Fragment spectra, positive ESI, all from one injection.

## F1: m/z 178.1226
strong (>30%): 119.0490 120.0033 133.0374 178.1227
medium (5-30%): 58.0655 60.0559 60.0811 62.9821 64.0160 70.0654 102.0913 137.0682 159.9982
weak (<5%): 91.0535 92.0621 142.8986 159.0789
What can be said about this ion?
Ion formula probably C11H16NO+. This scan alone may not settle the call. Retention 14 s.

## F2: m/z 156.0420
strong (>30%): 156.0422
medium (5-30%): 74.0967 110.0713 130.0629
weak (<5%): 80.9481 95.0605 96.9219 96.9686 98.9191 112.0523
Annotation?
Reads as inorganic or metal-containing ion. This scan alone may not settle the call. Confidence 0.78. Retention 15 s.

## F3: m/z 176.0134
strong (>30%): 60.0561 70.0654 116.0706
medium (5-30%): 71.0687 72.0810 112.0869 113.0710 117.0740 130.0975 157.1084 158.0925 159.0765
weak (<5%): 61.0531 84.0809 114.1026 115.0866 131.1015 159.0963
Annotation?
Reads as inorganic or metal-containing ion. This scan alone may not settle the call. Confidence 0.78. Retention 14 s.
